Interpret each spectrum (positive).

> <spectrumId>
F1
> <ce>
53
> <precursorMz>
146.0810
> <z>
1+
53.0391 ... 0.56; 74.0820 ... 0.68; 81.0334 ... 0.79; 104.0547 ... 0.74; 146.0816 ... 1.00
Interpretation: The ion is C6H12NO3+. Retention 15.0 min.

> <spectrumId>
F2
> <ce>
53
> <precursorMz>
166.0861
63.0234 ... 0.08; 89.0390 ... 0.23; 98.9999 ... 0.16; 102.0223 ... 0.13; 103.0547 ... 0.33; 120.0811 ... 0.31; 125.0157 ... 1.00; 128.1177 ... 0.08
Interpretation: Ion formula probably C9H12NO2+. The call may need more than this one scan. Much of the strong signal is not assigned to this ion. The spectrum may be mixed. Retention 15.0 min.

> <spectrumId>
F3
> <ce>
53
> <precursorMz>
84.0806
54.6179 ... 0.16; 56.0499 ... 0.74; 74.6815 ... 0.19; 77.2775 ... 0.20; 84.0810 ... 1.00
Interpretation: The ion is C5H10N+. A better scan would help confirm this. (p = 0.98) The spectrum may be mixed. Retention 15.1 min.
Peak assignments: m/z 56.0499 C3H6N+ loss of C2H4 | m/z 84.0810 C5H10N+ precursor
Possible structures for C5H9N [M+H]+ (probability): 0.14 Pentanenitrile, CCCCC#N | 0.03 2-Methylbutyronitrile, CCC(C)C#N | 0.83 not listed

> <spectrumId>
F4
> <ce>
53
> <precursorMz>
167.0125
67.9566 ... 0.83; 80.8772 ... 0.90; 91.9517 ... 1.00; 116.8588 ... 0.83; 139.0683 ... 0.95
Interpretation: Reads as inorganic or metal-containing ion. (p = 0.65). Retention 15.0 min.

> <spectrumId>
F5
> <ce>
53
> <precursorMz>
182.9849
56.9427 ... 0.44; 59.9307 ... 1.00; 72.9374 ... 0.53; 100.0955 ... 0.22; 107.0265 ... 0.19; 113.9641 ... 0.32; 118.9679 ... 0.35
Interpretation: Reads as inorganic or metal-containing ion. (p = 0.80). Retention 15.1 min.

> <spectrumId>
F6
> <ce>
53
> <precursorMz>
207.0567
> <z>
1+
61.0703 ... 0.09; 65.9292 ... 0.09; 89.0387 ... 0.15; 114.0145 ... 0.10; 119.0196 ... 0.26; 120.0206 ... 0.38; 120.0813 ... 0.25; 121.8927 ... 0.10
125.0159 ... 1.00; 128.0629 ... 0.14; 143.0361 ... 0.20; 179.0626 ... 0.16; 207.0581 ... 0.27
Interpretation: Precursor loses CO to 179.0626. Tentative formulas, best first: C11H12O2P+, score 0.08. Retention 15.0 min.

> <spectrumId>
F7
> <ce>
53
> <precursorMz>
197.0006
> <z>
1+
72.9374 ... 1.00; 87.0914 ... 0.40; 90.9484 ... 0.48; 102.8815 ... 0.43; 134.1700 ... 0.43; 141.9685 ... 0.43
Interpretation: Reads as inorganic or metal-containing ion. (p = 0.65). Retention 15.0 min.

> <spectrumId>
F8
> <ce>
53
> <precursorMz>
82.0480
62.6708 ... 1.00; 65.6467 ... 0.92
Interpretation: The ion is C4H5N2+. The selected precursor is its M+1 isotope peak. Retention 15.0 min.

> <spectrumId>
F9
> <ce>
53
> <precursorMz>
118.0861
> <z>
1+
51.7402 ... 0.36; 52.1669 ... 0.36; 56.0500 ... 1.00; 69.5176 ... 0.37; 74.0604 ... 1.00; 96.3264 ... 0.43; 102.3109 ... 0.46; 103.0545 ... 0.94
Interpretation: The ion is C5H12NO2+. Much of the strong signal is not assigned to this ion. Retention 15.0 min.

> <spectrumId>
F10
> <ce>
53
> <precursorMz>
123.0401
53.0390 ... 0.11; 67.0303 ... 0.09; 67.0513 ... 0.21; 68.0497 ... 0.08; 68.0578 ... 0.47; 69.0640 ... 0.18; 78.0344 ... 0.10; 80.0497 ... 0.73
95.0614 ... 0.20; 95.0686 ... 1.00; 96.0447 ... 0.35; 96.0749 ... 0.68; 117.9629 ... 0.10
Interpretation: No confident match or formula. The spectrum may be mixed. Retention 15.1 min.

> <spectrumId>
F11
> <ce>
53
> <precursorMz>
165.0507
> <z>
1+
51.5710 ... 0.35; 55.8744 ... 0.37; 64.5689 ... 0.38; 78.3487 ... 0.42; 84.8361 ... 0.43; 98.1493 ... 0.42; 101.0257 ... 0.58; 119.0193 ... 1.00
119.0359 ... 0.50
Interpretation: Likely magnesium adduct ion: MgC6H9N2O2+. A better scan would help confirm this. (p = 0.79). Retention 15.0 min.

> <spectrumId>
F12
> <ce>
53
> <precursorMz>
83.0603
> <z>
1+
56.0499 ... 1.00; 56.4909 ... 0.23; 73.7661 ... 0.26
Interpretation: The ion is C4H7N2+. A better scan would help confirm this. (p = 0.98). Retention 15.0 min.
Peak assignments: m/z 56.0499 C3H6N+ loss of HCN
Possible structures for C4H6N2 [M+H]+ (probability): 0.10 Fomepizole, Cc1cn[nH]c1 | 0.90 not listed

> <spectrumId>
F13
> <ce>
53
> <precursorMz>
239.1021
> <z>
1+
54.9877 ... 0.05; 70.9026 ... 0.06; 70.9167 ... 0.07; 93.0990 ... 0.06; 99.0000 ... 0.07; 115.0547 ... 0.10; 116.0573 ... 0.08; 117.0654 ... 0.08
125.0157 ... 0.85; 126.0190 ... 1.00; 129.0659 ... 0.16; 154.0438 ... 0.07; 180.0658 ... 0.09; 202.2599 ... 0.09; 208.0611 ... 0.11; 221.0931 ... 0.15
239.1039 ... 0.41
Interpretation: The ion is C13H17ClNO+. The selected precursor is its M+1 isotope peak. Retention 15.1 min.

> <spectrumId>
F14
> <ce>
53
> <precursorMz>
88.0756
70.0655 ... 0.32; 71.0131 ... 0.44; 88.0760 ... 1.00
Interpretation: Ion C4H10NO+, likely [M+H]+ of C4H9NO; structure open. Retention 15.0 min.

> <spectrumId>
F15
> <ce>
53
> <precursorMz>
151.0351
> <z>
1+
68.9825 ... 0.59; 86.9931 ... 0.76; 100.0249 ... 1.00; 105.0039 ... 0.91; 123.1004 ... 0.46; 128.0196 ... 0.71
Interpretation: Likely magnesium adduct ion: MgC5H7N2O2+. (p = 0.84). Retention 15.1 min.

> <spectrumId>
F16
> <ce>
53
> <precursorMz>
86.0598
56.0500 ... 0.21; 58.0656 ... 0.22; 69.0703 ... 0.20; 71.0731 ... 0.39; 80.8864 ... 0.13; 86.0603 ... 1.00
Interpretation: Ion C4H8NO+, likely [M+H]+ of C4H7NO; structure open. The spectrum may be mixed. Retention 15.1 min.

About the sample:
Organism: Rattus norvegicus
Acquired on: Thermo Q Exactive Orbitrap
Time: 3 weeks treatment
Health: control (group housed)
Treatment: fluoxetine
Material: serum
Dose: 15 mg/kg/day
Sample: group: Control
Dataset: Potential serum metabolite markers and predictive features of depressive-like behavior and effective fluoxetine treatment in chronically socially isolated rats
